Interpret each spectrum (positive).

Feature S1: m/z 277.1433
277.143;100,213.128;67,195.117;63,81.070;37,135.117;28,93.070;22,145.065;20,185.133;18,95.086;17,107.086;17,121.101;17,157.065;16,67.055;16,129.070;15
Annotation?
Best ion formula, uncertain: C14H22NaO4+. This ion alone may not settle the call. (p = 0.78). It comes off at 198 s.
Assigned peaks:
67.055 = C5H7+
81.070 = C6H9+ (C8H13NaO4 lost)
93.070 = C7H9+ (C7H13NaO4 lost)
95.086 = C7H11+ (C7H11NaO4 lost)
107.086 = C8H11+ (C6H11NaO4 lost)
121.101 = C9H13+ (C5H9NaO4 lost)
129.070 = C10H9+ (C4H13NaO4 lost)
135.117 = C10H15+ (C4H7NaO4 lost)
145.065 = C10H9O+ (C4H13NaO3 lost)
157.065 = C11H9O+ (C3H13NaO3 lost)
185.133 = C14H17+ (H5NaO4 lost)
277.143 = precursor

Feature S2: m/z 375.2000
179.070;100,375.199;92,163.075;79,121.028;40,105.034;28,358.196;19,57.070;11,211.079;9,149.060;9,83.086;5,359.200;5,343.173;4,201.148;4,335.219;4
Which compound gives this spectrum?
Small ions: 83.086 C6H11+, 57.070 C4H9+. Ranked ion formulas (unconfirmed): C22H31O3S+ 0.23. It comes off at 223 s.

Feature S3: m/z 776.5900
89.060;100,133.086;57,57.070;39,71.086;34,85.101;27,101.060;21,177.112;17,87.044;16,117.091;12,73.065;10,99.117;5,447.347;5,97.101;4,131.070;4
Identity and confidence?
Small ions: 99.117 C7H15+, 89.060 C4H9O2+, 87.044 C4H7O2+, 85.101 C6H13+, 71.086 C5H11+, 57.070 C4H9+. Possible markers: 89.060 (polyethylene glycol unit). It comes off at 262 s.

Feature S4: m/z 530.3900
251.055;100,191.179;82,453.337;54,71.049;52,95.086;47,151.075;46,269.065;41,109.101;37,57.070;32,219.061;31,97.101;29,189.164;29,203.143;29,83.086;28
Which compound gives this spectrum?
Small ions: 109.101 C8H13+, 97.101 C7H13+, 95.086 C7H11+, 83.086 C6H11+, 57.070 C4H9+. It comes off at 316 s.

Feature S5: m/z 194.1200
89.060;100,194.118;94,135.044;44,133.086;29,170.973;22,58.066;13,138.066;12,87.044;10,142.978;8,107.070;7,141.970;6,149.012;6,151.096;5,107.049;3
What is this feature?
C11H16NO2+; most likely C11H15NO2 as [M+H]+. No structure assigned. (p = 0.87). It comes off at 540 s.
Assigned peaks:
58.066 = C3H8N+ (C8H8O2 lost)
87.044 = C4H7O2+ (C7H9N lost)
135.044 = C8H7O2+ (C3H9N lost)
194.118 = precursor

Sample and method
Organism or sample type: Homo sapiens
Instrument: Q Exactive
Sample: material: oral cavity swab; method: C18 reverse phase, positive ESI, Q Exactive; extract: ethanol-water (9:1); time: day 4
MassIVE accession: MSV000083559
